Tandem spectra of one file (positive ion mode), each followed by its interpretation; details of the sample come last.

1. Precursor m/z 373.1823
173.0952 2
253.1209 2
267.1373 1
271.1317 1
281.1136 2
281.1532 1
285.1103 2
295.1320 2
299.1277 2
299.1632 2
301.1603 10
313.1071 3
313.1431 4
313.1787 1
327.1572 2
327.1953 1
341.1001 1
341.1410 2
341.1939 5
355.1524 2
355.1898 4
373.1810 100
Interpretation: Tentative composition C16H30NaO8+. This ion alone may not settle the call. tR 401 s.

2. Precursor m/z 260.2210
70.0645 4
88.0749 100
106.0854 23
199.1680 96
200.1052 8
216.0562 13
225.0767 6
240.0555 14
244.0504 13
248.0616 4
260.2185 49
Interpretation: Candidate ion formulas, none certain: C14H30NO3+, score 0.78. Assuming C14H30NO3+: peaks explained: 199.1680 C12H23O2+, 106.0854 C4H12NO2+, 88.0749 C4H10NO+, 70.0645 C4H8N+. tR 403 s.

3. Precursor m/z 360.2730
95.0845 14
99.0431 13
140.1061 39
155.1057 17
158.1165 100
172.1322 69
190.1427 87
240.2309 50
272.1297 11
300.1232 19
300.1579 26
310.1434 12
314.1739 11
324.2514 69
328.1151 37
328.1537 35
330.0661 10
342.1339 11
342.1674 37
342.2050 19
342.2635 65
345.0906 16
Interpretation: Mass differences fit 2 H2O to 324.2514. Candidate ion formulas, none certain: C19H38NO5+, score 0.91. Top candidate: [M+H]+ of C19H37NO5. Assuming C19H38NO5+: main product ions: 324.2514 C19H34NO3+, 240.2309 C15H30NO+, 190.1427 C9H20NO3+, 172.1322 C9H18NO2+, 158.1165 C8H16NO2+, 155.1057 C9H15O2+, 140.1061 C8H14NO+, 99.0431 C5H7O2+, 95.0845 C7H11+. tR 403 s.

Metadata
Source given for the study: environmental samples
Instrument: LTQ Orbitrap Elite
Run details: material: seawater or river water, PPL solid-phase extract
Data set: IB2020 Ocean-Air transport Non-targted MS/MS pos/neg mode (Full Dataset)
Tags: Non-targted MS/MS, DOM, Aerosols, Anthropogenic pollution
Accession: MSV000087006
